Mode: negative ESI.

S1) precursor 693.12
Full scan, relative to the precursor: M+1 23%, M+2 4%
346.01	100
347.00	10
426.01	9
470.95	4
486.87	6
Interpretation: Best ion formula, uncertain: C20H27N10O14P2-. This spectrum alone may not be enough to confirm it. Confidence 0.64. It comes off at 8.8 min. Energy setting: 35.
Ranked candidates for C10H14N5O7P [2M-H]-: 30% adenosine 5'-monophosphate, Nc1ncnc2c1ncn2C1OC(COP(=O)(O)O)C(O)C1O; 70% other

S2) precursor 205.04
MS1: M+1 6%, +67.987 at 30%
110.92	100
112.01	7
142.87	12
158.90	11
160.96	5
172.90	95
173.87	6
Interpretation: Best ion formula, uncertain: C7H9O7-. This spectrum alone may not be enough to confirm it. It comes off at 11.2 min. Energy setting: 35.

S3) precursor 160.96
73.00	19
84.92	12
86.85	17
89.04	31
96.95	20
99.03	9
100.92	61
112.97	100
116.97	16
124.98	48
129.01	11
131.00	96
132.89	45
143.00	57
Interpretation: Best ion formula, uncertain: C6H3Cl2O-. This spectrum alone may not be enough to confirm it. It comes off at 12.8 min. Energy setting: 35.

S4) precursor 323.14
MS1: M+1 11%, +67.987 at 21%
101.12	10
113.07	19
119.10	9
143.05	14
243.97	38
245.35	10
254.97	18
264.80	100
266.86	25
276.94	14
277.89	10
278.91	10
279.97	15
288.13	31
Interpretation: Best ion formula, uncertain: C13H23O9-. This spectrum alone may not be enough to confirm it. It comes off at 17.3 min. Energy setting: 35.

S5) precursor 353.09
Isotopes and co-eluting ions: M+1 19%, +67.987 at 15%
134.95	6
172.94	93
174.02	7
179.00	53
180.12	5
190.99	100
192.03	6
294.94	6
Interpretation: Best ion formula, uncertain: C16H17O9-. This spectrum alone may not be enough to confirm it. It comes off at 18.4 min. Energy setting: 35.

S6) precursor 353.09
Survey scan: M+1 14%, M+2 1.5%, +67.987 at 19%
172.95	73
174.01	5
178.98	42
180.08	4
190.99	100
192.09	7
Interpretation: Best ion formula, uncertain: C16H17O9-. This spectrum alone may not be enough to confirm it. It comes off at 18.4 min. Energy setting: 35.

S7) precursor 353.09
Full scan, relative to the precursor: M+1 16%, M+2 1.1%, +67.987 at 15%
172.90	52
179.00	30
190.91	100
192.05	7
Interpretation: Best ion formula, uncertain: C16H17O9-. This spectrum alone may not be enough to confirm it. It comes off at 18.4 min. Energy setting: 35.

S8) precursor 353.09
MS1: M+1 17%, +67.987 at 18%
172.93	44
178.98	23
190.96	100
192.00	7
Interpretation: Best ion formula, uncertain: C16H17O9-. This spectrum alone may not be enough to confirm it. It comes off at 18.5 min. Energy setting: 35.

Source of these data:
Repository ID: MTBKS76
